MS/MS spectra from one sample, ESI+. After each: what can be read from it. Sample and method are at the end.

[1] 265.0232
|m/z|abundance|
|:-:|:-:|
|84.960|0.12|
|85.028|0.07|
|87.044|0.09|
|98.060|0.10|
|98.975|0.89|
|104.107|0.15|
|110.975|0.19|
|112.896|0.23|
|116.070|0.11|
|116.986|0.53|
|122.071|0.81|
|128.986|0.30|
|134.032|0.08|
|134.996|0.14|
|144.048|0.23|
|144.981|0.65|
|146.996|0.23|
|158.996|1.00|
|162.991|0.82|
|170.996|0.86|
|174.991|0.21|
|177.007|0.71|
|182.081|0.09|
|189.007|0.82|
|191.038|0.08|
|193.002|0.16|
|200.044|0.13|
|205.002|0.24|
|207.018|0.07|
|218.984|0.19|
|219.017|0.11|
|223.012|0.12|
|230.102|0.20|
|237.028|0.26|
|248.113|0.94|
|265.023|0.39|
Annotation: Reads as calcium adduct ion (CaC7H13O8+). (p = 0.52). RT = 0.3 min

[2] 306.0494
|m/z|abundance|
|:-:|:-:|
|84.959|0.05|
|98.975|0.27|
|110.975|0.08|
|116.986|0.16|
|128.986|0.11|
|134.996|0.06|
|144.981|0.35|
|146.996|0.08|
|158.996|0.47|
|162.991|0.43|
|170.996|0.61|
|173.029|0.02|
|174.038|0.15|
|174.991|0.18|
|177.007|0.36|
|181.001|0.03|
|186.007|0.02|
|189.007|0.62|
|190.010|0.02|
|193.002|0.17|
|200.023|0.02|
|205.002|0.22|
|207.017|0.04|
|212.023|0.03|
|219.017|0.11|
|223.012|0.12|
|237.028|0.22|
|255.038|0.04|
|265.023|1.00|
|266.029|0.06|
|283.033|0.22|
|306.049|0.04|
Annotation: Reads as metal adduct ion. (p = 0.81). RT = 0.3 min

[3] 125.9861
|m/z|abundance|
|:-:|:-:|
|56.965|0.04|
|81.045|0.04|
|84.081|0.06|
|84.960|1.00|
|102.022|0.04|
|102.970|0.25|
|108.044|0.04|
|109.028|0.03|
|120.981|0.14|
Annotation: Reads as calcium adduct ion (CaC3H4NO2+). (p = 0.65). RT = 0.3 min

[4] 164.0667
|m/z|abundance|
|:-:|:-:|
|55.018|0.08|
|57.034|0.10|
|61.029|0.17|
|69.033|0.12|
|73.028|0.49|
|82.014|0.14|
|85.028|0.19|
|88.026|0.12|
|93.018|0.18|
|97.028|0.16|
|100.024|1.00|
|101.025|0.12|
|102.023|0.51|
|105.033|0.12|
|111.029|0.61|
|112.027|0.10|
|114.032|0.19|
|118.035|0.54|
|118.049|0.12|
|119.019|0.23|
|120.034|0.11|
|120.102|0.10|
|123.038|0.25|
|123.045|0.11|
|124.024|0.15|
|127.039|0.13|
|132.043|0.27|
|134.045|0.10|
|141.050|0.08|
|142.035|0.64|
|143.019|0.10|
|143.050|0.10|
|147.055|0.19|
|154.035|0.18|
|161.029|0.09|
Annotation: Low-mass fragments fit 97.028 C5H5O2+, 85.028 C4H5O2+, 73.028 C3H5O2+, 69.033 C4H5O+, 61.029 C2H5O2+, 57.034 C3H5O+, 55.018 C3H3O+. RT = 0.3 min

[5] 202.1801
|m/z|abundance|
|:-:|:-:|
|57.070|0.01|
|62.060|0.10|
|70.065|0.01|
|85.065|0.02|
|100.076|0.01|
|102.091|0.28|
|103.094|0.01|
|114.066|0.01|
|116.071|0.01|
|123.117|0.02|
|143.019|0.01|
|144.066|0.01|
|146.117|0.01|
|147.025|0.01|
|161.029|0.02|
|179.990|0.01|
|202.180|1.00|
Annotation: Likely 4-Hydroxy-1-(2-hydroxyethyl)-2,2,6,6-tetramethylpiperidine, CC1(C)CC(O)CC(C)(C)N1CCO (C11H23NO2, [M+H]+). (p = 0.77). RT = 0.3 min.
Candidates for C11H23NO2 [M+H]+, with the chance of each: 4-Hydroxy-1-(2-hydroxyethyl)-2,2,6,6-tetramethylpiperidine, CC1(C)CC(O)CC(C)(C)N1CCO 77%; 1-(2-hydroxyethyl)-2,2,5,6-tetramethylpiperidin-4-ol, CC1C(O)CC(C)(C)N(CCO)C1C 4%; 1-(2-hydroxyethyl)-2,2,5,5-tetramethylpiperidin-4-ol, CC1(C)CN(CCO)C(C)(C)CC1O 4%; something else 15%
Peaks: 62.060 C2H8NO+; 70.065 C4H8N+; 85.065 C5H9O+; 102.091 C5H12NO+; 123.117 C9H15+ (loss of C2H9NO2); 146.117 C7H16NO2+ (loss of C4H8); 202.180 C11H24NO2+ precursor

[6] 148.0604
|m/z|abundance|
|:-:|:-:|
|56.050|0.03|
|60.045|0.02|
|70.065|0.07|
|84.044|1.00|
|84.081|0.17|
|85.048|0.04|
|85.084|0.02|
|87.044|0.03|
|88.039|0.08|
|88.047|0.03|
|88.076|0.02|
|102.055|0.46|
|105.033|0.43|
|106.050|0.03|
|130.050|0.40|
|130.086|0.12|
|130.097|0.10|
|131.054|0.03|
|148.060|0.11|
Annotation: [M+H]+ of C5H9NO4; best candidate, uncertain: glutamic acid, NC(CCC(=O)O)C(=O)O. Class: Carboxylic acids and derivatives. (p = 0.58). RT = 0.3 min.
Candidates for C5H9NO4 [M+H]+, with the chance of each: glutamic acid, NC(CCC(=O)O)C(=O)O 58%; something else 42%
Peaks: 70.065 C4H8N+ (loss of CH2O4); 84.044 C4H6NO+ (loss of CH2O2 + H2O); 88.039 C3H6NO2+ (loss of C2H4O2); 102.055 C4H8NO2+ (loss of CH2O2); 130.050 C5H8NO3+ (loss of H2O); 148.060 C5H10NO4+ precursor

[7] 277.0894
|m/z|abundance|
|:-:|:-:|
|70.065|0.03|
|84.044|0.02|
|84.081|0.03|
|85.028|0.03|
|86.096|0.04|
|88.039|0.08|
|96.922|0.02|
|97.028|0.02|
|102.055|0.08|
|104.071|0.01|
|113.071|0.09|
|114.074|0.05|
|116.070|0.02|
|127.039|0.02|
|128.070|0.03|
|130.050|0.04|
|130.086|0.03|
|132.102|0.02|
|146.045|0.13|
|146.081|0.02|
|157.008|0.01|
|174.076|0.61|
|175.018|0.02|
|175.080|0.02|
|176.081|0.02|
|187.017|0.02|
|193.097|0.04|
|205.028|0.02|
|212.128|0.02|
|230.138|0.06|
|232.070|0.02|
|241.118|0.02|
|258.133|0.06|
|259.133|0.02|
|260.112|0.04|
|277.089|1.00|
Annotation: Ion formula C9H18NaO8+; adduct and structure open. May be an in-source fragment. RT = 0.3 min

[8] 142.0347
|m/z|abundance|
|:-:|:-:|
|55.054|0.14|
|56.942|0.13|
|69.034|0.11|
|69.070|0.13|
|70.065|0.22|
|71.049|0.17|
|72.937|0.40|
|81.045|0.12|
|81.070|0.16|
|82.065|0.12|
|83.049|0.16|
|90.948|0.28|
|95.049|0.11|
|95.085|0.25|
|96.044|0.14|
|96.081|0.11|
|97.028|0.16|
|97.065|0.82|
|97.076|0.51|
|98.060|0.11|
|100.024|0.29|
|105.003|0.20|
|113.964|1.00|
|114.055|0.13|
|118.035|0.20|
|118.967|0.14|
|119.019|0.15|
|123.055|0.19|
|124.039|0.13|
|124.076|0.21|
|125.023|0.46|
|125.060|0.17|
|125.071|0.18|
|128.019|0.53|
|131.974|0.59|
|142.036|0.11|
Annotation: Precursor loses C2H2O to 100.024. RT = 0.3 min

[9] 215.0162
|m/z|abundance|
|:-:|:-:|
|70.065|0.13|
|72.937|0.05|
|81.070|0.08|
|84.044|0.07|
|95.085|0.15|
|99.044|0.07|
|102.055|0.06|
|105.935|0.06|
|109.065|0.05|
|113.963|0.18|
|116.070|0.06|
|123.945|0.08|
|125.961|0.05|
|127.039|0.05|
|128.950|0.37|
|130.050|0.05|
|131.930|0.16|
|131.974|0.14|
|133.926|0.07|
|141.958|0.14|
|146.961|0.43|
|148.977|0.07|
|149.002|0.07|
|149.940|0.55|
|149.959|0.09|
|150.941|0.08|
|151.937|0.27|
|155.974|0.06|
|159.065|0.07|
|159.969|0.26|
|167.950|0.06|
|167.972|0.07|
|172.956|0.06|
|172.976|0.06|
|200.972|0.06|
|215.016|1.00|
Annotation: Reads as inorganic or metal-containing ion. (p = 0.80). RT = 0.4 min

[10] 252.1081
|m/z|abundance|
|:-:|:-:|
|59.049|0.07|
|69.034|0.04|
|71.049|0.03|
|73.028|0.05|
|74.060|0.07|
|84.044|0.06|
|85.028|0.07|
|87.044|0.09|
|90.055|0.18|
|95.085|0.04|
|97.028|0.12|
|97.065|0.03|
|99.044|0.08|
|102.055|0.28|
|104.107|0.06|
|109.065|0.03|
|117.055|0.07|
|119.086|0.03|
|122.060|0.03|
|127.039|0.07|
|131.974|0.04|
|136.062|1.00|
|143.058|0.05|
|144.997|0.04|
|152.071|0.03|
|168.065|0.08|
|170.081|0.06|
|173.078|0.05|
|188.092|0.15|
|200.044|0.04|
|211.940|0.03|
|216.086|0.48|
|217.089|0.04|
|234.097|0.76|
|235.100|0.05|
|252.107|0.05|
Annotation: Best ion formula, uncertain: C9H18NO7+. Another ion of the same compound would help confirm this. (p = 0.89). RT = 0.4 min.
Peaks: 59.049 C3H7O+; 69.034 C4H5O+; 73.028 C3H5O2+; 74.060 C3H8NO+; 84.044 C4H6NO+; 85.028 C4H5O2+; 87.044 C4H7O2+; 90.055 C3H8NO2+; 97.028 C5H5O2+; 99.044 C5H7O2+; 102.055 C4H8NO2+; 104.107 C5H14NO+; 117.055 C5H9O3+; 127.039 C6H7O3+; 168.065 C8H10NO3+ (loss of CH8O4); 170.081 C8H12NO3+ (loss of CH6O4); 188.092 C8H14NO4+ (loss of CH2O2 + H2O); 216.086 C9H14NO5+ (loss of 2 H2O); 234.097 C9H16NO6+ (loss of H2O); 252.107 C9H18NO7+ precursor

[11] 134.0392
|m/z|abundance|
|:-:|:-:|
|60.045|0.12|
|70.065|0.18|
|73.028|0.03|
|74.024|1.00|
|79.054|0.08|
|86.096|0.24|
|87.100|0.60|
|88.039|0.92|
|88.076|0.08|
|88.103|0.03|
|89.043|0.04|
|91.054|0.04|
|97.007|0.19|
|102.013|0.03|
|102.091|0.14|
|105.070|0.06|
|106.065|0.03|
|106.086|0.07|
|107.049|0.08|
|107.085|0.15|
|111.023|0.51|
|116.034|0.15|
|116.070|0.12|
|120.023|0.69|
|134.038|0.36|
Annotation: Low-mass fragments fit 60.045 C2H6NO+. RT = 0.4 min

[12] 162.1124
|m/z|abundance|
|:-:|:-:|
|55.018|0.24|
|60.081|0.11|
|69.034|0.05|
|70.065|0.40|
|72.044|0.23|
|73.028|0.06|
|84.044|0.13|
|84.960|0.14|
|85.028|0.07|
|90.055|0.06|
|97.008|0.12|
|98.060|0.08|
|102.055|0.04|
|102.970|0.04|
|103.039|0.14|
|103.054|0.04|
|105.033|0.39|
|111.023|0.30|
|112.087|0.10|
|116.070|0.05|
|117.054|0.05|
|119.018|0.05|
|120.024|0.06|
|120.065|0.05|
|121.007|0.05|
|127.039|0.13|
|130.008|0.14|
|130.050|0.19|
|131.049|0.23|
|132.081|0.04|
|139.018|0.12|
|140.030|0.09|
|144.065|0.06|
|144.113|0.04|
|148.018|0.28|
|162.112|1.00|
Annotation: Best ion formula, uncertain: C7H16NO3+. RT = 0.4 min

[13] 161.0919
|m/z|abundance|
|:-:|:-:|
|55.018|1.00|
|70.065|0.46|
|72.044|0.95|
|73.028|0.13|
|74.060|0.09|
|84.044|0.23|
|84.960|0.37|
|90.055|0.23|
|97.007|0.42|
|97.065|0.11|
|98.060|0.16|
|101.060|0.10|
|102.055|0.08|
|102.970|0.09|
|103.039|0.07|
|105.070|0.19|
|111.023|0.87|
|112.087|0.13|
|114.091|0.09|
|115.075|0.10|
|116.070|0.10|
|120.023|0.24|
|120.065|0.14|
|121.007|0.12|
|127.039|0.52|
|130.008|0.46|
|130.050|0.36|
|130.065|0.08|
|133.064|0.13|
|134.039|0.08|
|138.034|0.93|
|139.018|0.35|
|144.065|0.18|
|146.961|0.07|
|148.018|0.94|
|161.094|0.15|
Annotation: Ion formula C6H13N2O3+; adduct and structure open. This scan alone may not settle the call. Much of the strong signal is not assigned to this ion. RT = 0.4 min

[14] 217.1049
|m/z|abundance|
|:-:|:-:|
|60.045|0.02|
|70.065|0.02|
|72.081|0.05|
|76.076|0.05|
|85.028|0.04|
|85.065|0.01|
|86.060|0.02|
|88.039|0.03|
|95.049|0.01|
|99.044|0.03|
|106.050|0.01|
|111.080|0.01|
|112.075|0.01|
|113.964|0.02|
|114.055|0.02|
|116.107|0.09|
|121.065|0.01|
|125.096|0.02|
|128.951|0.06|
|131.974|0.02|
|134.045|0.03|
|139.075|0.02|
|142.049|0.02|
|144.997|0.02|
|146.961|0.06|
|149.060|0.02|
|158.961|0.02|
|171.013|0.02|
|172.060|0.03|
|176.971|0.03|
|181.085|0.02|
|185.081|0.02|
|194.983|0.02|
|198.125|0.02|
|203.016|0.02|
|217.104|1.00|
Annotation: Best ion formula, uncertain: C9H14N4NaO+. This scan alone may not settle the call. RT = 0.4 min

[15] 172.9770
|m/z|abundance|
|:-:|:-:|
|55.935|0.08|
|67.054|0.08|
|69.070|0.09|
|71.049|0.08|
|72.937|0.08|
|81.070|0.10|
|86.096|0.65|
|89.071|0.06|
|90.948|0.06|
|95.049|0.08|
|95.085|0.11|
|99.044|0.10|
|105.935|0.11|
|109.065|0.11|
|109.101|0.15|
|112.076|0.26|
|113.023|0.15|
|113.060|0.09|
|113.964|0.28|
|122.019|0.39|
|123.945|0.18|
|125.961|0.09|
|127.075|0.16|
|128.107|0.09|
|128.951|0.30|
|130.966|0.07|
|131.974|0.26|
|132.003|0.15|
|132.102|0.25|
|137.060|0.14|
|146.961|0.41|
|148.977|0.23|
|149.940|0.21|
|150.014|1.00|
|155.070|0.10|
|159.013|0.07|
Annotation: Reads as iron adduct ion (FeC4H7NO3+). (p = 0.95). RT = 0.4 min

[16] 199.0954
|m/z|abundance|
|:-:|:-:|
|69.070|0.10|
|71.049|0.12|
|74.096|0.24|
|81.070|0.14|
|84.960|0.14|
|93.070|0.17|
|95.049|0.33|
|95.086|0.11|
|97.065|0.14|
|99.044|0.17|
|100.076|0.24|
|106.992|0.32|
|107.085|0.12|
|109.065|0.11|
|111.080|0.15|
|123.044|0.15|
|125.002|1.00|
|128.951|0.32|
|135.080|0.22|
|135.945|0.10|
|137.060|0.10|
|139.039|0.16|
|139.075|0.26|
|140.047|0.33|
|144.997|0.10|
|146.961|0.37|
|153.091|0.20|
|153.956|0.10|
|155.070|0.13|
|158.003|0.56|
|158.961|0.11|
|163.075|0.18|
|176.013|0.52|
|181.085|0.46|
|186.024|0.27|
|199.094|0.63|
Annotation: Precursor loses H2O to 181.085, CH2O2 to 153.091, C2H4O2 to 139.075, CH2O2 + H2O to 135.080. Low-mass fragments fit 155.070 C8H11O3+, 153.091 C9H13O2+, 139.039 C7H7O3+, 137.060 C8H9O2+, 135.080 C9H11O+, 123.044 C7H7O2+, 111.080 C7H11O+, 109.065 C7H9O+, 107.085 C8H11+, 99.044 C5H7O2+, 97.065 C6H9O+, 95.086 C7H11+, 95.049 C6H7O+, 93.070 C7H9+, 81.070 C6H9+, 71.049 C4H7O+, 69.070 C5H9+. RT = 0.4 min

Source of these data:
Source given for the study: built environment
Acquired on: Q Exactive
This injection: surface location: garbage_can; extract: 50% ethanol; method: C18 positive ESI Q Exactive Plus; setting: office building; material: metal surface swab
Title: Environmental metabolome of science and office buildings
Keywords: built environment
